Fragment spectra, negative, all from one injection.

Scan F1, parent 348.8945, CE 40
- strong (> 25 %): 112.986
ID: Reads as salt cluster ion (C5H3O8F3NaK2-). RT = 50 s

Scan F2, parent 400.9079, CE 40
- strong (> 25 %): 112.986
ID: Reads as salt cluster ion (C6H6O12Na4K-). RT = 49 s

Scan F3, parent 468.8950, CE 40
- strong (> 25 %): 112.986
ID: Reads as salt cluster ion (C7H3O10F6Na3K-). RT = 49 s

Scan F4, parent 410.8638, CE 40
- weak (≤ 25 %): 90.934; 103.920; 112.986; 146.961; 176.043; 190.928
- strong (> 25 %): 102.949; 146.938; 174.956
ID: Likely inorganic or metal-containing ion. RT = 49 s

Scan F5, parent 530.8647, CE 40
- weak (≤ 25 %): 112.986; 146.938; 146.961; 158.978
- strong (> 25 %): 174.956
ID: Likely inorganic or metal-containing ion. RT = 48 s

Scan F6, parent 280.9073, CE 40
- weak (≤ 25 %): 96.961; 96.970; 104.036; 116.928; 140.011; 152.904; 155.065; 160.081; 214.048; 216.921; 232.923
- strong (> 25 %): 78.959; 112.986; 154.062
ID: Likely inorganic or metal-containing ion. RT = 50 s

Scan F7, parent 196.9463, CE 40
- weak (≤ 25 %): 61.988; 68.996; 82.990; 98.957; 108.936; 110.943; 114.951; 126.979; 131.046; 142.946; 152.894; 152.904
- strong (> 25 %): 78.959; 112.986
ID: Likely inorganic or metal-containing ion. RT = 50 s

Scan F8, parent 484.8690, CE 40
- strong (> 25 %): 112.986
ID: Likely inorganic or metal-containing ion. RT = 50 s

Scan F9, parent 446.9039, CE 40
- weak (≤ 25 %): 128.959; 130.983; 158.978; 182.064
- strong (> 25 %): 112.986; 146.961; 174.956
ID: Likely inorganic or metal-containing ion. RT = 48 s

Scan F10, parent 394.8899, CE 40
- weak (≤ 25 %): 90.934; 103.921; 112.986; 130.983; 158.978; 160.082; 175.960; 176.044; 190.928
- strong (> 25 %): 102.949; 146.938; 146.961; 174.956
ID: Likely inorganic or metal-containing ion. RT = 49 s

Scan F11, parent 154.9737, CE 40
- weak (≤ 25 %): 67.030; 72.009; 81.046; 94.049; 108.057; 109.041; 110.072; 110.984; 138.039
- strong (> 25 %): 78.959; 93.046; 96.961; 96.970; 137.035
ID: Formula: undetermined. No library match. The spectrum may be mixed. RT = 51 s

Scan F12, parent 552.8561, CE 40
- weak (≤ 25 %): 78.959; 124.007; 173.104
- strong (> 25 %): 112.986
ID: Likely inorganic or metal-containing ion. RT = 50 s

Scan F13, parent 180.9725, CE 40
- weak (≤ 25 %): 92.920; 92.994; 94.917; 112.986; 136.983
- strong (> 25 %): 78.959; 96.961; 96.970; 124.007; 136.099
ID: The ion is C3HF3NaO4-. Another ion of the same compound would help confirm this. Much of the strong signal is not assigned to this ion. RT = 51 s

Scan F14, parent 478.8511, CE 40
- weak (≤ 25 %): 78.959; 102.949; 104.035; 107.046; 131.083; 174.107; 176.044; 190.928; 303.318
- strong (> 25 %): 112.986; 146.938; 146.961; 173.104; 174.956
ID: Likely inorganic or metal-containing ion. RT = 50 s

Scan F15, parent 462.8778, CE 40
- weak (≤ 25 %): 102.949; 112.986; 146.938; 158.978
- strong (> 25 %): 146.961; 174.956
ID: Likely inorganic or metal-containing ion. RT = 48 s

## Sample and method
Source: Caenorhabditis elegans
Sample: method: negative mode; treatment: heat shock; fraction: 4-4.5 min; fractionation: fraction 4-4.5 min
Title: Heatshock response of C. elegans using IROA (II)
